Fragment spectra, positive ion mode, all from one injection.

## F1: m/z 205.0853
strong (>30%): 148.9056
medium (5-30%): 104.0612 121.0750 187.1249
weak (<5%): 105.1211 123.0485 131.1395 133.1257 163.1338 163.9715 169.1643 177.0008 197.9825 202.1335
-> Best ion formula, uncertain: C12H13O3+. A better scan would help confirm this. Some main peaks are unassigned, so the spectrum may be mixed. Observed at 443 s.

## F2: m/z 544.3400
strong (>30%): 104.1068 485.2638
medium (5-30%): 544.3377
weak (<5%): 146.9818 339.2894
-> Best ion formula, uncertain: C28H51NO7P+. Observed at 463 s.

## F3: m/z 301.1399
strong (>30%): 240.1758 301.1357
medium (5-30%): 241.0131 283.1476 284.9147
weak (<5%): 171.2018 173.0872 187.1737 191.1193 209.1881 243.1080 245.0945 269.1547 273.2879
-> The ion is C16H22NaO4+. Another ion of the same compound would help confirm this. Observed at 391 s.

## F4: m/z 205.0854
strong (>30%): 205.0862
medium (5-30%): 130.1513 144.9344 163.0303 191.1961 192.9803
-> Best ion formula, uncertain: C12H13O3+. Observed at 391 s.

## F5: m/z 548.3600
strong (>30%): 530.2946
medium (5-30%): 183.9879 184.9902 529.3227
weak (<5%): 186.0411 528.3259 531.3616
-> Best ion formula, uncertain: C28H53NO7P+. What was isolated is the M+2 isotope of that ion. Observed at 439 s.

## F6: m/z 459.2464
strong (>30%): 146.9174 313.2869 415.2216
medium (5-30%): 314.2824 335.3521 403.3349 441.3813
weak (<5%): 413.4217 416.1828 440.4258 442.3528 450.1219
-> Best ion formula, uncertain: C21H41NaO7P+. A better scan would help confirm this. Observed at 455 s.

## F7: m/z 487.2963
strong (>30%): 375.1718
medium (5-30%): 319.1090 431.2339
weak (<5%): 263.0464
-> Neutral losses: C4H8 to 431.2339. Tentatively CC(C)(C)c1cc2c(c(C(C)(C)C)c1)OP(=O)(O)Oc1c(cc(C(C)(C)C)cc1C(C)(C)C)C2 (C29H43O4P, [M+H]+). Likely class: Organic phosphoric acids and derivatives. Observed at 354 s.
Candidates for C29H43O4P [M+H]+, with the chance of each: CC(C)(C)c1cc2c(c(C(C)(C)C)c1)OP(=O)(O)Oc1c(cc(C(C)(C)C)cc1C(C)(C)C)C2, p=54%; CC(C)(C)c1ccc2c(C(C)(C)C)c1Cc1c(C(C)(C)C)ccc(c1C(C)(C)C)OP(=O)(O)O2, p=4%; COP1(=O)Oc2c(cc(C(C)(C)C)cc2C(C)(C)C)-c2cc(C(C)(C)C)cc(C(C)(C)C)c2O1, p=4%; CC(C)(C)c1cc2c(c(C(C)(C)C)c1)Cc1c(cc(C(C)(C)C)cc1C(C)(C)C)OP(=O)(O)O2, p=4%; not listed, p=34%

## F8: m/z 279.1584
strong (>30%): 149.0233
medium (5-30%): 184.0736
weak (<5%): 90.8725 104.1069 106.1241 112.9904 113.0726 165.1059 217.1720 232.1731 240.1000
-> [M+H]+ of C16H22O4; a weak lead is Dibutyl phthalate, CCCCOC(=O)c1ccccc1C(=O)OCCCC or something close to it. Likely class: Benzene and substituted derivatives. Observed at 409 s.
Candidates for C16H22O4 [M+H]+, with the chance of each: Dibutyl phthalate, CCCCOC(=O)c1ccccc1C(=O)OCCCC, p=51%; Diisobutyl phthalate, CC(C)COC(=O)c1ccccc1C(=O)OCC(C)C, p=7%; MEHP, CCCCC(CC)COC(=O)c1ccccc1C(=O)O, p=5%; not listed, p=37%

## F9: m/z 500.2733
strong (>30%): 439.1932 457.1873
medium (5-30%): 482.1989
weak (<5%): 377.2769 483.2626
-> The ion is C23H44NNaO7P+. A better scan would help confirm this. Some main peaks are unassigned, so the spectrum may be mixed. Observed at 424 s.

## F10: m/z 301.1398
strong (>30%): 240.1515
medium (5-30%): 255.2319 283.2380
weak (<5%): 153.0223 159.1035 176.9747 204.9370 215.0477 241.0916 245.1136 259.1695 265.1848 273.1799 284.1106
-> The ion is C16H22NaO4+. Another ion of the same compound would help confirm this. Observed at 441 s.

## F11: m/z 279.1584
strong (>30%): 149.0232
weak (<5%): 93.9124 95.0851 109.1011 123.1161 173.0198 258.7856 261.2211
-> [M+H]+ of C16H22O4; a weak lead is Dibutyl phthalate, CCCCOC(=O)c1ccccc1C(=O)OCCCC or something close to it. Likely class: Benzene and substituted derivatives. Observed at 355 s.
Candidates for C16H22O4 [M+H]+, with the chance of each: Dibutyl phthalate, CCCCOC(=O)c1ccccc1C(=O)OCCCC, p=52%; Diisobutyl phthalate, CC(C)COC(=O)c1ccccc1C(=O)OCC(C)C, p=7%; MEHP, CCCCC(CC)COC(=O)c1ccccc1C(=O)O, p=5%; not listed, p=36%

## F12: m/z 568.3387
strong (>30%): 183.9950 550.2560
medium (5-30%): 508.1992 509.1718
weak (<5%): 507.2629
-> The ion is C30H51NO7P+. A better scan would help confirm this. Some main peaks are unassigned, so the spectrum may be mixed. Observed at 389 s.

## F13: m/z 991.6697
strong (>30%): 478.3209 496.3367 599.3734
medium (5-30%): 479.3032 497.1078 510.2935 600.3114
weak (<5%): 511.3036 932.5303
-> The ion is C48H101N2O14P2+. A better scan would help confirm this. Observed at 449 s.

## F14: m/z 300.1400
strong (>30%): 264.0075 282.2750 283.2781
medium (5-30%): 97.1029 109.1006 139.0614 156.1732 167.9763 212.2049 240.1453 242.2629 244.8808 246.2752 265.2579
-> By mass alone: 139.0614 C5H7N4O+, 109.1006 C8H13+. Observed at 351 s.

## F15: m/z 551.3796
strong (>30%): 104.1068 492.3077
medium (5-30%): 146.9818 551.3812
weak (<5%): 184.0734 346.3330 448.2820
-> Neutral losses: C3H9N to 492.3077. By mass alone: 104.1068 C5H14NO+. Observed at 462 s.

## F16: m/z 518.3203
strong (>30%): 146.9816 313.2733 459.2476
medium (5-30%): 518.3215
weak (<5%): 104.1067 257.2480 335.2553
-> Neutral losses: C3H9N to 459.2476. Tentatively the lipid LPC 16:0 (C24H50NO7P, [M+Na]+). Observed at 433 s.

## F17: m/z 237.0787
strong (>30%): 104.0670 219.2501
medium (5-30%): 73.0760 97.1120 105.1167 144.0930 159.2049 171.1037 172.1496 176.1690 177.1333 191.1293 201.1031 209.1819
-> Neutral losses: HCl to 201.1031. By mass alone: 73.0760 C3H9N2+. Observed at 401 s.

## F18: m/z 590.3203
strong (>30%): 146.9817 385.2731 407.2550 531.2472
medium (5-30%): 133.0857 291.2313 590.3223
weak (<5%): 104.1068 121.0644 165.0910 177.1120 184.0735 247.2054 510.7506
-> Neutral losses: C3H9N to 531.2472. Fragment formulas: 531.2472 C27H41NaO7P+, 385.2731 C25H37O3+, 146.9817 C2H5NaO4P+. Likely the lipid LPC 22:6 (C30H50NO7P, [M+Na]+). Observed at 383 s.

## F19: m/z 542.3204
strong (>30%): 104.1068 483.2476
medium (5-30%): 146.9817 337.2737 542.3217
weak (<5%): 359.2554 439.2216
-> Neutral losses: C3H9N to 483.2476. Fragment formulas: 483.2476 C23H41NaO7P+, 146.9817 C2H5NaO4P+, 104.1068 C5H14NO+. Ion C26H50NNaO7P+, likely [M+Na]+ of C26H50NO7P; structure open. Likely class: Glycerophospholipids. Observed at 428 s.

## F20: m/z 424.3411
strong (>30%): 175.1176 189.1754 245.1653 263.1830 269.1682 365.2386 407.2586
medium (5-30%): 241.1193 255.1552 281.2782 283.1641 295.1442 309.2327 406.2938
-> Best ion formula, uncertain: C25H46NO4+. A better scan would help confirm this. Observed at 399 s.

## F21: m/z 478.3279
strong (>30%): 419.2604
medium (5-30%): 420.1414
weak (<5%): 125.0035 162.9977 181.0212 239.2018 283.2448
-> The ion is C24H49NO6P+. A better scan would help confirm this. Some main peaks are unassigned, so the spectrum may be mixed. Observed at 450 s.

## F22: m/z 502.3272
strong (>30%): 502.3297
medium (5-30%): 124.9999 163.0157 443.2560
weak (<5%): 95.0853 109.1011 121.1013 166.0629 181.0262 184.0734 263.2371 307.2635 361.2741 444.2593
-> Likely the lipid LPC O-18:4 (C26H48NO6P, [M+H]+). Observed at 411 s.

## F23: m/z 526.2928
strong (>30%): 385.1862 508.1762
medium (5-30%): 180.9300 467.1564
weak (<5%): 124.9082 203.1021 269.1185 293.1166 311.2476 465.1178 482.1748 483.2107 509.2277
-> Best ion formula, uncertain: C27H45NO7P+. A better scan would help confirm this. Observed at 404 s.

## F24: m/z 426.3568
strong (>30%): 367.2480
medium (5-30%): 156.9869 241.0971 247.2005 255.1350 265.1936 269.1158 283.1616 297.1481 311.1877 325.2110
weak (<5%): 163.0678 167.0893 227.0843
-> Best ion formula, uncertain: C25H48NO4+. A better scan would help confirm this. Some main peaks are unassigned, so the spectrum may be mixed. Observed at 448 s.

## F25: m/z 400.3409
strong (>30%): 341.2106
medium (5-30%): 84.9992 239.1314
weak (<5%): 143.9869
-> Best ion formula, uncertain: C23H46NO4+. Some main peaks are unassigned, so the spectrum may be mixed. Observed at 432 s.

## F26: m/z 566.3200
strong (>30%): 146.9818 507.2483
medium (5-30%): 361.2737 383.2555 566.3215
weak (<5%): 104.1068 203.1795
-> Neutral losses: C3H9N to 507.2483. Likely the lipid LPC 20:4 (C28H50NO7P, [M+Na]+). Observed at 389 s.

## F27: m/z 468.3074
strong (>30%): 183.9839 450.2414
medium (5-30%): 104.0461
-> Best ion formula, uncertain: C22H47NO7P+. Some main peaks are unassigned, so the spectrum may be mixed. Observed at 371 s.

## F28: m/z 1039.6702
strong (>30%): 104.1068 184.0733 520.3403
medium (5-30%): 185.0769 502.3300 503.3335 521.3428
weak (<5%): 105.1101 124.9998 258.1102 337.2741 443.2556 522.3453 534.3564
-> Fragments: 184.0733 C5H15NO4P+, 104.1068 C5H14NO+. Best ion formula, uncertain: C52H101N2O14P2+. Observed at 409 s.

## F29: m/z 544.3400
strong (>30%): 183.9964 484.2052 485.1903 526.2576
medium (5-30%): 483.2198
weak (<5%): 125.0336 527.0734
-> The ion is C28H51NO7P+. A better scan would help confirm this. Some main peaks are unassigned, so the spectrum may be mixed. Observed at 416 s.

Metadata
Sample origin: Homo sapiens
Instrument: LTQ Velos ETD
Material: blood plasma
Clinical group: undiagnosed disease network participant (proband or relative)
Method: LC-MS/MS lipidomics, positive mode
Dataset: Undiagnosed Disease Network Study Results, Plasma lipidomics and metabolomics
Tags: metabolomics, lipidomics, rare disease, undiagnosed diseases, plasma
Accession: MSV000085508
